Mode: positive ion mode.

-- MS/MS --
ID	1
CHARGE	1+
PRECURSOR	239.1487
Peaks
#1 add_peak(57.0701, 9) C4H9+
#2 add_peak(69.0699, 5) C5H9+
#3 add_peak(81.0700, 11) C6H9+
#4 add_peak(83.0855, 6) C6H11+
#5 add_peak(85.1012, 5) C6H13+
#6 add_peak(89.0597, 100) C4H9O2+
#7 add_peak(90.9766, 7)
#8 add_peak(95.0856, 10) C7H11+
#9 add_peak(109.1011, 7) C8H13+
#10 add_peak(133.0860, 27) C6H13O3+
#11 add_peak(137.1263, 5)
#12 add_peak(151.0972, 5) C6H15O4+ (loss of C4H8O2)
#13 add_peak(177.1121, 5) C8H17O4+ (loss of C2H6O2)
#14 add_peak(239.1490, 6) precursor
Call: Likely pentaethylene glycol, OCCOCCOCCOCCOCCO or a close isomer (C10H22O6, [M+H]+). RT = 11.0 min Energy setting: 40.
Structure candidates for C10H22O6 [M+H]+, most likely first: pentaethylene glycol, OCCOCCOCCOCCOCCO 0.44; none of these 0.56

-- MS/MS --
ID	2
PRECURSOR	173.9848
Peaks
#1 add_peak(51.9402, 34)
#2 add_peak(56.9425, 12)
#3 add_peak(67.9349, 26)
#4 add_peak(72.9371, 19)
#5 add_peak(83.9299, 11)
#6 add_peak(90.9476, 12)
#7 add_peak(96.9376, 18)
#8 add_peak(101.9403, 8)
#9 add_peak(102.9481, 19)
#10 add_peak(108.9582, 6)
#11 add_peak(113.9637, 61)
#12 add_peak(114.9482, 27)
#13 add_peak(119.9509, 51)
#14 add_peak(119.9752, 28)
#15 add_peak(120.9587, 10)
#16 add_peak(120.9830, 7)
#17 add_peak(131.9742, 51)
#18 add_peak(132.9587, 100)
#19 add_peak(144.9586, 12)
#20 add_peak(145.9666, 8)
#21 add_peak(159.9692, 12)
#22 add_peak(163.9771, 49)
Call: Reads as inorganic or metal-containing ion. The spectrum may be mixed. RT = 11.1 min Energy setting: 40.

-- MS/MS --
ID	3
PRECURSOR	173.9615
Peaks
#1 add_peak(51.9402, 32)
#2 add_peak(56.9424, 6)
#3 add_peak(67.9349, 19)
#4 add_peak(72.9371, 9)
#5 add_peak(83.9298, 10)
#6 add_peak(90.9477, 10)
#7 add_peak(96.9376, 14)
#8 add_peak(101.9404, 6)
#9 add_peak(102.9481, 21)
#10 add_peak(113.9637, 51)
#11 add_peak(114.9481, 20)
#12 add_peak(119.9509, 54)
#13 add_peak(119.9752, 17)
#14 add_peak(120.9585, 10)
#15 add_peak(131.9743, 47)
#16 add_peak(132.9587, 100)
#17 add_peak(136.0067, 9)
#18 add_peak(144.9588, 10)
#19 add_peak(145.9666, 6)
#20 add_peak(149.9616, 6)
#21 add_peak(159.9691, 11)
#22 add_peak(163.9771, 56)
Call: Reads as inorganic or metal-containing ion. The spectrum may be mixed. RT = 11.1 min Energy setting: 40.

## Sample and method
Organism: Homo sapiens
MS platform: Thermo Q Exactive HF-X Orbitrap
Material: monocytes (cultured cells)
Treatment: beta-glucan
Method: reversed phase C18, positive mode
Run details: sample source: Cultured cells; chromatography: Reversed phase; ACQUITY UPLC BEH C18 (100 x 2.1mm,1.7um)
Dataset: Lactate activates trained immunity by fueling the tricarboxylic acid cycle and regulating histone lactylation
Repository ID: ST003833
